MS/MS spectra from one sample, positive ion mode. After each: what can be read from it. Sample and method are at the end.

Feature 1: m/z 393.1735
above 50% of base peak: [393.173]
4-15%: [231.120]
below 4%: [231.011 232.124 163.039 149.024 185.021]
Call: Ion C15H30NaO10+, likely [M+Na]+ of C15H30O10; structure open. RT = 1.2 min.
Peaks:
393.173 C15H30NaO10+ precursor
231.120 C9H20NaO5+ (loss of C6H10O5)
163.039 C9H7O3+
149.024 C8H5O3+

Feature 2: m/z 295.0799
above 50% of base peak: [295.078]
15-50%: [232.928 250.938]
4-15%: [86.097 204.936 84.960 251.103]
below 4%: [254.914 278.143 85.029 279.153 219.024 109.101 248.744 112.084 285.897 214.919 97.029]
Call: Likely inorganic or metal-containing ion. RT = 1.2 min

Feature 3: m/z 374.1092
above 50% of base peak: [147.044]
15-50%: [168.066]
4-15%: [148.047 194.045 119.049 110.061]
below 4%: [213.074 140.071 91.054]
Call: Tentatively DIMBOA + O-Hex, COc1ccc2c(c1)OC(OC1OC(CO)C(O)C(O)C1O)C(=O)N2O or a related isomer (C15H19NO10, [M+H]+). A better scan would help confirm this. RT = 1.2 min.
Chance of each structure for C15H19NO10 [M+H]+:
DIMBOA + O-Hex, COc1ccc2c(c1)OC(OC1OC(CO)C(O)C(O)C1O)C(=O)N2O (0.60)
COc1ccc2c(c1)OC(O)C(=O)N2OC1OC(CO)C(O)C(O)C1O (0.05)
COc1ccc2c(c1)ON(O)C(=O)C2OC1OC(CO)C(O)C(O)C1O (0.03)
none of these (0.32)
Peaks:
194.045 C9H8NO4+ (loss of C6H12O6)
168.066 C8H10NO3+
147.044 C9H7O2+
119.049 C8H7O+

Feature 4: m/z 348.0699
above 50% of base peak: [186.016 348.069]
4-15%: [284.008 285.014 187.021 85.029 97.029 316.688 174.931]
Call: Ion C14H15NNaO8+, likely [M+Na]+ of C14H15NO8; structure open. This ion alone may not settle the call. RT = 1.2 min.
Peaks:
348.069 C14H15NNaO8+ precursor
186.016 C8H5NNaO3+ (loss of C6H10O5)
97.029 C5H5O2+
85.029 C4H5O2+

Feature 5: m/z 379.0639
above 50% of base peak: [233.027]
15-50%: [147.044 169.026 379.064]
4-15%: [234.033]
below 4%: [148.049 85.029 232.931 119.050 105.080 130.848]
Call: Tentatively Coumaroyl + C6H9O8, O=C(C=Cc1ccc(O)cc1)OC(C(=O)O)C(O)C(O)C(O)C(=O)O (C15H16O10, [M+Na]+). RT = 1.2 min.
Chance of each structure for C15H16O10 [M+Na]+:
Coumaroyl + C6H9O8, O=C(C=Cc1ccc(O)cc1)OC(C(=O)O)C(O)C(O)C(O)C(=O)O (0.65)
none of these (0.35)
Peaks:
379.064 C15H16NaO10+ precursor
233.027 C6H10NaO8+ (loss of C9H6O2)
169.026 C9H6NaO2+
147.044 C9H7O2+

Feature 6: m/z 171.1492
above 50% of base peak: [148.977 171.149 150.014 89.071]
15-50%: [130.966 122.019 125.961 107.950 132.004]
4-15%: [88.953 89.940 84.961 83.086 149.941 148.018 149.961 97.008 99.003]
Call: Best ion formula, uncertain: C9H19N2O+. A better scan would help confirm this. Much of the strong signal is not assigned to this ion. RT = 1.2 min

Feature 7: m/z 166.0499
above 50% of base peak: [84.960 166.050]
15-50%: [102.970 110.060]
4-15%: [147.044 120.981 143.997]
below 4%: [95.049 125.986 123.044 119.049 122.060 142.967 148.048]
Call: The ion is C8H8NO3+. May be an in-source fragment. Much of the strong signal is not assigned to this ion. RT = 1.3 min

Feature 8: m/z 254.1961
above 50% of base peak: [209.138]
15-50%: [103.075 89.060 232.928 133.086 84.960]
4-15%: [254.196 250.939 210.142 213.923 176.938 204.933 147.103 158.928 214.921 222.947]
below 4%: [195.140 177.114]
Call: Best ion formula, uncertain: C11H28NO5+. A better scan would help confirm this. RT = 1.3 min.
Chance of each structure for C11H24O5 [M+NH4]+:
1-[2-[2-(2-ethoxyethoxy)ethoxy]ethoxy]-2-methoxyethane, CCOCCOCCOCCOCCOC (0.13)
none of these (0.87)
Peaks:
254.196 C11H28NO5+ precursor
209.138 C9H21O5+ (loss of C2H7N)
103.075 C5H11O2+ (loss of C6H17NO3)
89.060 C4H9O2+ (loss of C7H19NO3)

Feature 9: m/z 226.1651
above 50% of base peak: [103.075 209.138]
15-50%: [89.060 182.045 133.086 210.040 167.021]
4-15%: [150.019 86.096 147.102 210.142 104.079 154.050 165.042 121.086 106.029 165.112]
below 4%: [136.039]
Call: Tentatively COCCOCCOCCOCCO (C9H20O5, [M+NH4]+). Likely class: Organooxygen compounds. RT = 1.3 min.
Chance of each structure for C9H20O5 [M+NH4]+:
COCCOCCOCCOCCO (0.61)
none of these (0.39)
Peaks:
209.138 C9H21O5+ (loss of NH3)
165.112 C7H17O4+ (loss of C2H7NO)
147.102 C7H15O3+ (loss of C2H9NO2)
103.075 C5H11O2+ (loss of C4H13NO3)
89.060 C4H9O2+ (loss of C5H15NO3)

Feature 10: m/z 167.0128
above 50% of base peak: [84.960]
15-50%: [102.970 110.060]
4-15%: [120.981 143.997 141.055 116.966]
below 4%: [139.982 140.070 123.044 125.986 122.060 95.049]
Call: Likely inorganic or metal-containing ion. RT = 1.3 min

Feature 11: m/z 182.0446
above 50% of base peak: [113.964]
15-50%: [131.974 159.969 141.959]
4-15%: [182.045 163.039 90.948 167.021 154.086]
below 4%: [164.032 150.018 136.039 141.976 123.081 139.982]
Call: The ion is C8H8NO4+. A better scan would help confirm this. Much of the strong signal is not assigned to this ion. RT = 1.3 min

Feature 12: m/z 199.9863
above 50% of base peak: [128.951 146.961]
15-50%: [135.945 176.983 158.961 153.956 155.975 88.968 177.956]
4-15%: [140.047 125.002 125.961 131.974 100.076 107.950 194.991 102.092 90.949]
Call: Likely inorganic or metal-containing ion. RT = 1.3 min

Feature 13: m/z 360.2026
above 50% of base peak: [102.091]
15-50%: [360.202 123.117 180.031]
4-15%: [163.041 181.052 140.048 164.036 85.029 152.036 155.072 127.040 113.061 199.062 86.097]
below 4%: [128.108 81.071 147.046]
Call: Best ion formula, uncertain: C17H30NO7+. A better scan would help confirm this. RT = 1.3 min.
Peaks:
360.202 C17H30NO7+ precursor
181.052 C12H7NO+•
127.040 C6H7O3+
123.117 C9H15+
113.061 C6H9O2+
102.091 C5H12NO+
86.097 C5H12N+
85.029 C4H5O2+

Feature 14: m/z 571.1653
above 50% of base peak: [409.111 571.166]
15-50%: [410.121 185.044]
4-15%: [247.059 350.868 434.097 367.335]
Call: Likely Sibiricose A6, COc1cc(C=CC(=O)OC2C(O)C(CO)OC2(CO)OC2OC(CO)C(O)C(O)C2O)cc(OC)c1O or a close isomer (C23H32O15, [M+Na]+). RT = 1.3 min.
Peaks:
571.166 C23H32NaO15+ precursor
410.121 C19H22O10+•
409.111 C17H22NaO10+ (loss of C6H10O5)
247.059 C11H12NaO5+
185.044 C8H9O5+

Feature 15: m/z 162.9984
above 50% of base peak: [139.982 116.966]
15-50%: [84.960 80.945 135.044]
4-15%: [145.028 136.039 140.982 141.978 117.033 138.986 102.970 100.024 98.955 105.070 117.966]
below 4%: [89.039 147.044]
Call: Likely inorganic or metal-containing ion. RT = 1.3 min

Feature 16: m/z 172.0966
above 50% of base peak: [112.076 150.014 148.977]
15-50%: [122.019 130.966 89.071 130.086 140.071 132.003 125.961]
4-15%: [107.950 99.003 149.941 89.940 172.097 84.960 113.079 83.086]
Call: Ion C8H14NO3+, likely [M+H]+ of C8H13NO3; structure open. Much of the strong signal is not assigned to this ion. RT = 1.4 min

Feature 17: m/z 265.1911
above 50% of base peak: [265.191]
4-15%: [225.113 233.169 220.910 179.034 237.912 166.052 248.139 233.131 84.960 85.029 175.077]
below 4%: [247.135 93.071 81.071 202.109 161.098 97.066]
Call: Best ion formula, uncertain: C15H25N2O2+. A better scan would help confirm this. RT = 1.4 min

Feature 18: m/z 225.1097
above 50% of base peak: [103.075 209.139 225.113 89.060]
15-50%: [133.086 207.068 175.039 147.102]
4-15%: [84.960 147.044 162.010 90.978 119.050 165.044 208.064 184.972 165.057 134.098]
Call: By mass alone: 147.102 C7H15O3+, 89.060 C4H9O2+. Often a marker: 89.060 (polyethylene glycol unit); isomers are possible. Formula: undetermined. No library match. RT = 1.4 min

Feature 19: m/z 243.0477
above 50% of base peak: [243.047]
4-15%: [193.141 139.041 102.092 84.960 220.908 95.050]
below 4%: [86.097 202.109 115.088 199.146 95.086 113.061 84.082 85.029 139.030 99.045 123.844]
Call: By mass alone: 113.061 C6H9O2+, 99.045 C5H7O2+, 85.029 C4H5O2+. Formula: undetermined. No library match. RT = 1.4 min

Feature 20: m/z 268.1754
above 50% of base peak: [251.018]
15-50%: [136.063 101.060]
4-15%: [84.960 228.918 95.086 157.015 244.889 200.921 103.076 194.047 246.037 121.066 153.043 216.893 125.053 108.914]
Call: By mass alone: 121.066 C8H9O+, 103.076 C5H11O2+, 95.086 C7H11+. Formula: undetermined. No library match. RT = 1.4 min

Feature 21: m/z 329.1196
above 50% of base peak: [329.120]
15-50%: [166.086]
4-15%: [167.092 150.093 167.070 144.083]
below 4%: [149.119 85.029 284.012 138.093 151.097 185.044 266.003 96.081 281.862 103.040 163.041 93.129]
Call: The ion is C13H22NaO8+. A better scan would help confirm this. RT = 1.4 min

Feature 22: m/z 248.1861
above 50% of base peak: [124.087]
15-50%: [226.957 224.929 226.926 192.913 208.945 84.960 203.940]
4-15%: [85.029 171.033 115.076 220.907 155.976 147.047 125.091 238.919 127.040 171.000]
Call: By mass alone: 115.076 C6H11O2+. Formula: undetermined. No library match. RT = 1.4 min

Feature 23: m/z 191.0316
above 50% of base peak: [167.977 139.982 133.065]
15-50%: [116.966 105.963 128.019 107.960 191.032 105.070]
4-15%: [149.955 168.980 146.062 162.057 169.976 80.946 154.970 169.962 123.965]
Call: The ion is C8H8NaO4+. This ion alone may not settle the call. Much of the strong signal is not assigned to this ion. RT = 1.4 min

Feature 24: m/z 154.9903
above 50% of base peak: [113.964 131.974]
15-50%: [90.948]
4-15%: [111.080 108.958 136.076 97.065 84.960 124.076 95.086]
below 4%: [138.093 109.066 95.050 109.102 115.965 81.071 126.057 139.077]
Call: Reads as iron adduct ion (FeC4H7N2O+). RT = 1.4 min

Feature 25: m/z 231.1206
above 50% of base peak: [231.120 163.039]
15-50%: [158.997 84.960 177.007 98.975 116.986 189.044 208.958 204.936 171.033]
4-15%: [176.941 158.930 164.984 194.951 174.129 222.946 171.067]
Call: Best ion formula, uncertain: C9H20NaO5+. This ion alone may not settle the call. Much of the strong signal is not assigned to this ion. RT = 1.5 min

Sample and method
Source: Zea mays with Bacillus subtilis
MS platform: Q-Exactive
Preparation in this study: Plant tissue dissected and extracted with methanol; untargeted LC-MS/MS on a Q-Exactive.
Treatment: Bacillus subtilis inoculation
Extract: methanol
Material: corn plant tissue
Data set: Corn-Bacillus Interaction V
Tags: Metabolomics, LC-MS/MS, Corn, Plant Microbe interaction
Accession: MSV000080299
